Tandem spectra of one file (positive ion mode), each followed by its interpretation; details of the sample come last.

dict(title="S1", pepmass=773.2129, z="1+", mzs=[465.1028,303.0497,145.0495,129.0547,127.0393,85.0290,71.0498], intensities=[315,999,47,34,41,162,50], ann=["C21H21O12+","C15H11O7+","C6H9O4+","","C6H7O3+","C4H5O2+","C4H7O+"])
Result: Ion C33H41O21+, likely [M+H]+ of C33H40O21; structure open. Likely class: Flavonoids. Estimated probability 1.00. tR 4.0 min.
Chance of each structure for C33H40O21 [M+H]+: CC1OC(OC2C(Oc3c(-c4ccc(O)c(O)c4)oc4cc(OC5OC(CO)C(O)C(O)C5O)cc(O)c4c3=O)OC(CO)C(O)C2O)C(O)C(O)C1O, p=8%; CC1OC(OCC2OC(Oc3c(-c4ccc(O)cc4)oc4cc(O)c(OC5OC(CO)C(O)C(O)C5O)c(O)c4c3=O)C(O)C(O)C2O)C(O)C(O)C1O, p=4%; CC1OC(OCC2OC(Oc3cc(O)c4c(=O)c(OC5OC(CO)C(O)C(O)C5O)c(-c5ccc(O)c(O)c5)oc4c3)C(O)C(O)C2O)C(O)C(O)C1O, p=3%; something else, p=85%

dict(title="S2", pepmass=617.1473, z="1+", mzs=[617.1475,497.1096,471.0896,453.1357,453.0793,435.0673,430.1138,381.0583,368.0753,351.0464,329.0651,314.0643,303.0488,297.0600,153.0178,129.0547,85.0287,71.0496], intensities=[999,52,752,31,363,30,151,57,180,52,122,36,108,31,182,26,56,29], ann=["C27H30NaO15+ (precursor)","C25H21O11+","C21H20NaO11+","","C21H18NaO10+","","C18H22O12+•","C18H14NaO8+","C16H16O10+•","","C15H14NaO7+","","C13H12NaO7+","C11H14NaO8+","","","C4H5O2+",""])
Result: Tentatively Orientin 2''-O-rhamnoside, CC1OC(OC2C(c3c(O)cc(O)c4c(=O)cc(-c5ccc(O)c(O)c5)oc34)OC(CO)C(O)C2O)C(O)C(O)C1O or a related isomer (C27H30O15, [M+Na]+). Likely class: Flavonoids. Estimated probability 0.52. tR 4.1 min.
Chance of each structure for C27H30O15 [M+Na]+: Orientin 2''-O-rhamnoside, CC1OC(OC2C(c3c(O)cc(O)c4c(=O)cc(-c5ccc(O)c(O)c5)oc34)OC(CO)C(O)C2O)C(O)C(O)C1O, p=9%; CC1OC(OC2C(c3c(O)cc(O)c4c(=O)c(O)c(-c5ccc(O)cc5)oc34)OC(CO)C(O)C2O)C(O)C(O)C1O, p=5%; something else, p=86%

dict(title="S3", pepmass=712.1865, z="1+", mzs=[414.1180,397.0916,396.1079,379.0810,352.0821,329.0664,311.0538,299.0800,299.0494,298.0706,287.0549,245.0441,197.0081,153.0182,129.0548,111.0443,83.0498,69.0342], intensities=[560,111,253,414,50,50,36,133,356,155,75,40,50,999,50,80,61,46], ann=["C21H20NO8+","C21H17O8+","C21H18NO7+","C21H15O7+","C19H14NO6+","C17H13O7+","","C16H13NO5+•","","C13H14O8+•","C15H11O6+","","C8H5O6+","","C6H9O3+","C6H7O2+","C5H7O+","C4H5O+"])
Result: Ion formula probably C34H34NO16+. Another ion of the same compound would help confirm this. Estimated probability 0.78. tR 4.1 min.

dict(title="S4", pepmass=696.1918, z="1+", mzs=[398.1232,381.0970,380.1124,363.0861,362.1023,327.0861,309.0755,299.0760,283.0599,271.0596,245.0447,221.0448,197.0086,153.0182,129.0546,111.0443,83.0497,69.0342], intensities=[774,155,298,597,37,75,38,276,439,107,38,42,54,999,44,77,62,51], ann=["C21H20NO7+","C21H17O7+","C18H20O9+•","C21H15O6+","","C18H15O6+","","C13H15O8+","C16H11O5+","","","C11H9O5+","C8H5O6+","","C6H9O3+","C6H7O2+","C5H7O+","C4H5O+"])
Result: Ion formula probably C34H34NO15+. Estimated probability 0.66. tR 4.1 min.

dict(title="S5", pepmass=773.2125, z="1+", mzs=[465.1029,303.0498,153.0180,145.0497,129.0546,127.0392,85.0290,71.0498], intensities=[335,999,50,37,42,53,159,54], ann=["C21H21O12+","C15H11O7+","","","C6H9O3+","C6H7O3+","C4H5O2+","C4H7O+"])
Result: Ion C33H41O21+, likely [M+H]+ of C33H40O21; structure open. Likely class: Flavonoids. Estimated probability 0.99. tR 4.1 min.
Chance of each structure for C33H40O21 [M+H]+: CC1OC(OC2C(Oc3c(-c4ccc(O)c(O)c4)oc4cc(OC5OC(CO)C(O)C(O)C5O)cc(O)c4c3=O)OC(CO)C(O)C2O)C(O)C(O)C1O, p=8%; CC1OC(OCC2OC(Oc3c(-c4ccc(O)cc4)oc4cc(O)c(OC5OC(CO)C(O)C(O)C5O)c(O)c4c3=O)C(O)C(O)C2O)C(O)C(O)C1O, p=4%; CC1OC(OCC2OC(Oc3cc(O)c4c(=O)c(OC5OC(CO)C(O)C(O)C5O)c(-c5ccc(O)c(O)c5)oc4c3)C(O)C(O)C2O)C(O)C(O)C1O, p=3%; something else, p=85%

dict(title="S6", pepmass=730.1968, z="1+", mzs=[414.1178,397.0910,396.1082,379.0816,343.0819,329.0656,325.0711,311.0552,299.0790,299.0544,287.0545,221.0450,197.0083,153.0182,129.0550,111.0445,86.0606,83.0498], intensities=[999,234,328,378,80,59,81,41,175,349,169,38,37,991,44,63,40,73], ann=["C18H22O11+•","","C21H18NO7+","C21H15O7+","C18H15O7+","C17H13O7+","C18H13O6+","C17H11O6+","C16H13NO5+•","","","","","","C6H9O3+","C6H7O2+","C4H8NO+","C5H7O+"])
Result: Ion formula probably C34H36NO17+. Estimated probability 0.82. tR 4.1 min.

dict(title="S7", pepmass=816.2341, z="1+", mzs=[816.2305,696.1895,518.1672,500.1555,483.1299,482.1447,465.1180,464.1346,452.1327,422.1223,405.0976,398.1232,381.0950,380.1122,368.1127,299.0783,153.0182,111.0442], intensities=[208,64,271,713,97,294,71,82,70,311,86,758,120,66,82,211,999,78], ann=["C38H42NO19+ (precursor)","","C25H28NO11+","C25H26NO10+","C25H23O10+","C25H24NO9+","C25H21O9+","C25H22NO8+","","C20H22O10+•","C23H17O7+","C21H20NO7+","","","C20H18NO6+","C13H15O8+","","C6H7O2+"])
Result: Ion formula probably C38H42NO19+. Another ion of the same compound would help confirm this. Estimated probability 0.58. tR 4.1 min.

dict(title="S8", pepmass=617.1475, z="1+", mzs=[617.1470,497.1063,471.0898,453.0797,430.1139,381.0590,368.0760,351.0482,329.0646,154.0210,153.0182,134.8797,85.0290,71.0498], intensities=[999,52,436,100,201,54,170,32,65,33,88,26,50,41], ann=["C27H30NaO15+ (precursor)","C23H22NaO11+","C21H20NaO11+","C21H18NaO10+","C18H22O12+•","C18H14NaO8+","C16H16O10+•","C17H12NaO7+","C15H14NaO7+","","","","C4H5O2+","C4H7O+"])
Result: Tentatively Orientin 2''-O-rhamnoside, CC1OC(OC2C(c3c(O)cc(O)c4c(=O)cc(-c5ccc(O)c(O)c5)oc34)OC(CO)C(O)C2O)C(O)C(O)C1O or a related isomer (C27H30O15, [M+Na]+). Likely class: Flavonoids. Estimated probability 0.52. tR 4.1 min.
Chance of each structure for C27H30O15 [M+Na]+: Orientin 2''-O-rhamnoside, CC1OC(OC2C(c3c(O)cc(O)c4c(=O)cc(-c5ccc(O)c(O)c5)oc34)OC(CO)C(O)C2O)C(O)C(O)C1O, p=9%; CC1OC(OC2C(c3c(O)cc(O)c4c(=O)c(O)c(-c5ccc(O)cc5)oc34)OC(CO)C(O)C2O)C(O)C(O)C1O, p=5%; something else, p=86%

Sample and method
Sample origin: Mimosa
Acquired on: Orbitrap Fusion
Setting: botanical garden, adult live plants
Data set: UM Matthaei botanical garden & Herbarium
